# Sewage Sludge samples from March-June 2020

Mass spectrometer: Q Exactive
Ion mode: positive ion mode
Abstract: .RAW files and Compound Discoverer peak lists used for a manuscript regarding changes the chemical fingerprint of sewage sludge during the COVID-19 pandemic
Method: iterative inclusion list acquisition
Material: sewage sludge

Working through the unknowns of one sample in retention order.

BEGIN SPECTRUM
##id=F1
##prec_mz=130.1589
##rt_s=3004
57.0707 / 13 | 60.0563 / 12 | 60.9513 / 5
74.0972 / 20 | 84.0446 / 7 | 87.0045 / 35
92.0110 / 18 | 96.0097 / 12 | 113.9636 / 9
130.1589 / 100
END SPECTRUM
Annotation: Best ion formula, uncertain: C8H20N+.

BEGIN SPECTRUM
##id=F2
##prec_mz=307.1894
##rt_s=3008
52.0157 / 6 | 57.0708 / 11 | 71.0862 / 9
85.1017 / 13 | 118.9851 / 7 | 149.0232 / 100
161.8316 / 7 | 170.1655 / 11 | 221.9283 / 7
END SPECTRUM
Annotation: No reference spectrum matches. Formula candidates: C18H27O4+, score 0.42. Fragments with one fitting formula: 170.1655 C9H20N3+, 149.0232 C8H5O3+, 85.1017 C6H13+. Commonly read as 149.0232 (phthalate), though other structures fit.

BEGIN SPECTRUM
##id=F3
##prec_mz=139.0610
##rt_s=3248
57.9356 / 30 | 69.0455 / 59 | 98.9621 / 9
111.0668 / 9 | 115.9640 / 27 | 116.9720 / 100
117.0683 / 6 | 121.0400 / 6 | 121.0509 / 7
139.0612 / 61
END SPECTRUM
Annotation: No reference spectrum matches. No formula scored well. Fragments with one fitting formula: 121.0509 C5H5N4+, 111.0668 C4H7N4+.

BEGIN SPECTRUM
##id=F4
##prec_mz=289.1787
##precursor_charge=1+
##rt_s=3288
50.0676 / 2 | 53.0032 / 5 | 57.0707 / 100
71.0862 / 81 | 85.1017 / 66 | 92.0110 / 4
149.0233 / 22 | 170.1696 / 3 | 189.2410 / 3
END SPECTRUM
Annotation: Best ion formula, uncertain: C18H25O3+. This ion alone may not settle the call.
Annotated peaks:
- 149.0233: C8H5O3+
- 85.1017: C6H13+
- 71.0862: C5H11+
- 57.0707: C4H9+
- 53.0032: C3HO+

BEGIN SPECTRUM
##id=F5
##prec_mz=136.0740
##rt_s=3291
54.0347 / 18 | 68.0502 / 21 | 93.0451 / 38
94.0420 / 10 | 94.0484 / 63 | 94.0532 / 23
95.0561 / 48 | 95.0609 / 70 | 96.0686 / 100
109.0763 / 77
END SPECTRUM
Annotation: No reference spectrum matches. No formula scored well. Fragments with one fitting formula: 95.0609 C5H7N2+, 93.0451 C5H5N2+.

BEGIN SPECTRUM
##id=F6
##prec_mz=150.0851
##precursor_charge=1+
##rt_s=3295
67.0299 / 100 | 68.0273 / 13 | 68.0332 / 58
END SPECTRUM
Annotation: Best ion formula, uncertain: C7H9N4+. The selected precursor is its M+1 isotope peak.

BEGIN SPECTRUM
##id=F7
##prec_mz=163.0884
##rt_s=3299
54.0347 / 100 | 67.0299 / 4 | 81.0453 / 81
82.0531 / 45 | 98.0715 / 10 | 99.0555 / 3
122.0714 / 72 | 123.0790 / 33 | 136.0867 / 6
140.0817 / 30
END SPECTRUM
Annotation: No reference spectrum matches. No formula scored well. Fragments with one fitting formula: 81.0453 C4H5N2+.

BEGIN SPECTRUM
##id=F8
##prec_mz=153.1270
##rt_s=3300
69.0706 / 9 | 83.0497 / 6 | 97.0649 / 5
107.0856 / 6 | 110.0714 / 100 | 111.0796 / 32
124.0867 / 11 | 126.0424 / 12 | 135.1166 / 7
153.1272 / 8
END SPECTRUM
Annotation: Composition C10H17O+; not identified further.
